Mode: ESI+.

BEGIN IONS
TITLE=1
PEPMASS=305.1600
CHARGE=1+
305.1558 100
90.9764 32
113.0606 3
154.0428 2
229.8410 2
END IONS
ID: Tentative composition C12H26NaO7+. Another ion of the same compound would help confirm this. Retention 0.4 min.

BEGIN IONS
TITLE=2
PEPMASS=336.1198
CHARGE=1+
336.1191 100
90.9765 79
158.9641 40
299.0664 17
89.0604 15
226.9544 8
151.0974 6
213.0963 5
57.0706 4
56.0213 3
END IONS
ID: Composition C18H19NNaO4+; not identified further. Another ion of the same compound would help confirm this. Some main peaks are unassigned, so the spectrum may be mixed. Retention 0.4 min.

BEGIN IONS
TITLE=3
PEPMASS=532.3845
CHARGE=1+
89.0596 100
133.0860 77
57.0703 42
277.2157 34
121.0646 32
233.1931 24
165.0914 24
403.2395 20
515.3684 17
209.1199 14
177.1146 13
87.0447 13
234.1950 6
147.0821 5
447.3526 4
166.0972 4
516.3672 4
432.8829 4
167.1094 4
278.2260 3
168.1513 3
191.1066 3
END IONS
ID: Tentatively CC(C)(C)CC(C)(C)c1ccc(OCCOCCOCCOCCOCCOCCOCCO)cc1 or a related isomer (C28H50O8, [M+NH4]+). Likely class: Benzene and substituted derivatives. Confidence 0.53. Retention 0.4 min.
Ranked candidates for C28H50O8 [M+NH4]+: CC(C)(C)CC(C)(C)c1ccc(OCCOCCOCCOCCOCCOCCOCCO)cc1 (0.45) | something else (0.55)
Annotated peaks: 57.0703 C4H9+ | 87.0447 C4H7O2+ | 121.0646 C8H9O+ | 147.0821 C10H11O+ | 165.0914 C10H13O2+ | 277.2157 C18H29O2+

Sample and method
Instrument: Q Exactive
Preparation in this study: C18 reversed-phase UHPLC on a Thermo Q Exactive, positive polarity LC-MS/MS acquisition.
Run type: pooled QC
Method: C18 RP-UHPLC, positive mode, Q Exactive
Dataset: ONR HumanStudy
MassIVE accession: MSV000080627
